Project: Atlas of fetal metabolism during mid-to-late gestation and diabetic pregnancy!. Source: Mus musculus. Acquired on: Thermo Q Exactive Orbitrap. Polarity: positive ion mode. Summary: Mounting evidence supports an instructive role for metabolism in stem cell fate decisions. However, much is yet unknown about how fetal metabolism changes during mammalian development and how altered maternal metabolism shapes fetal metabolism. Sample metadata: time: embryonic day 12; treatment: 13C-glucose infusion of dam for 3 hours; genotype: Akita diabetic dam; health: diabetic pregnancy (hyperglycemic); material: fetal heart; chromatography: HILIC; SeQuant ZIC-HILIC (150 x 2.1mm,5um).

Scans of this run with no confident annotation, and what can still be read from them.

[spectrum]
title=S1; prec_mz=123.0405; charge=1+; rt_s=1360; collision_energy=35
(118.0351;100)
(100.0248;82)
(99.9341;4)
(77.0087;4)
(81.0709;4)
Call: Probably not a sample metabolite as such: magnesium adduct ion, MgC4H7N2O+. A better scan would help confirm this.

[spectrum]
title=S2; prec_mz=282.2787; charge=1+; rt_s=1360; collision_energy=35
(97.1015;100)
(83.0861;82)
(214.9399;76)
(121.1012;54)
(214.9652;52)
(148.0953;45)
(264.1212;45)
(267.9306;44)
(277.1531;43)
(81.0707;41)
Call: Ion formula probably C18H36NO+.

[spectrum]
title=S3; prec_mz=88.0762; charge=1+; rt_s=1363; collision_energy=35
(88.0762;100) C4H10NO+ (precursor)
(70.0658;21) C4H8N+ loss of H2O
(59.0603;4)
Call: Ion C4H10NO+, likely [M+H]+ of C4H9NO; structure open. A better scan would help confirm this.
Ranked candidates for C4H9NO [M+H]+: Isobutyramide, CC(C)C(N)=O, p=0.12 | 1-(methylamino)prop-1-en-1-ol, CC=C(O)NC, p=0.04 | 2,3-dimethyloxazetidine, CC1CON1C, p=0.04 | something else, p=0.80

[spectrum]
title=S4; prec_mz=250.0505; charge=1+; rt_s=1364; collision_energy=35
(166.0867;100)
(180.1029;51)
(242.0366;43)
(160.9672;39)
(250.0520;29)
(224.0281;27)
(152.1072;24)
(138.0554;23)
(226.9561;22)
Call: Ion formula probably C7H17KNO4S+. Another ion of the same compound would help confirm this. Some main peaks are unassigned, so the spectrum may be mixed.

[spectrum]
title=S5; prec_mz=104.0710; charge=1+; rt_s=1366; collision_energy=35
(104.0711;100) C4H10NO2+ (precursor)
(86.0606;98) C4H8NO+ loss of H2O
(57.0343;23) C3H5O+ loss of CH5NO
(58.0658;14) C3H8N+ loss of CH2O2
(62.9833;9)
Call: [M+H]+ of C4H9NO2; best candidate, uncertain: 3-aminoisobutanoic acid, CC(CN)C(=O)O.
Ranked candidates for C4H9NO2 [M+H]+: 3-aminoisobutanoic acid, CC(CN)C(=O)O, p=0.62 | something else, p=0.38

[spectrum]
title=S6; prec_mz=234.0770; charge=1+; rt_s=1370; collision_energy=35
(144.9931;100) C3H6NaO3S+ loss of C4H11NO
(234.0766;35) C7H17NNaO4S+ (precursor)
(112.0737;16) C4H11NNaO+ loss of C3H6O3S
(217.1085;9)
(173.0814;7)
Call: [M+Na]+ of C7H17NO4S; best candidate, uncertain: C[N+](C)(CCO)CCCS(=O)(=O)[O-]. Likely class: Organic sulfonic acids and derivatives.
Ranked candidates for C7H17NO4S [M+Na]+: C[N+](C)(CCO)CCCS(=O)(=O)[O-], p=0.59 | something else, p=0.41

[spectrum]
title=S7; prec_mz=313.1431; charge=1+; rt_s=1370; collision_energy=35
(91.0548;100) C7H7+
(149.0234;46) C8H5O3+ loss of C11H16O
(193.1337;5)
Call: Likely Benzyl butyl phthalate, CCCCOC(=O)c1ccccc1C(=O)OCc1ccccc1 or a close isomer (C19H20O4, [M+H]+).
Ranked candidates for C19H20O4 [M+H]+: Benzyl butyl phthalate, CCCCOC(=O)c1ccccc1C(=O)OCc1ccccc1, p=0.86 | something else, p=0.14

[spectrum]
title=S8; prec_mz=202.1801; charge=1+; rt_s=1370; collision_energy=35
(202.1803;100) C11H24NO2+ (precursor)
(102.0918;36) C5H12NO+ loss of C6H12O
(62.0609;7) C2H8NO+ loss of C9H16O
(146.1177;2) C7H16NO2+ loss of C4H8
Call: Likely 4-Hydroxy-1-(2-hydroxyethyl)-2,2,6,6-tetramethylpiperidine, CC1(C)CC(O)CC(C)(C)N1CCO (C11H23NO2, [M+H]+).
Ranked candidates for C11H23NO2 [M+H]+: 4-Hydroxy-1-(2-hydroxyethyl)-2,2,6,6-tetramethylpiperidine, CC1(C)CC(O)CC(C)(C)N1CCO, p=0.78 | 1-(2-hydroxyethyl)-2,2,5,6-tetramethylpiperidin-4-ol, CC1C(O)CC(C)(C)N(CCO)C1C, p=0.04 | 1-(2-hydroxyethyl)-2,2,5,5-tetramethylpiperidin-4-ol, CC1(C)CN(CCO)C(C)(C)CC1O, p=0.04 | something else, p=0.14
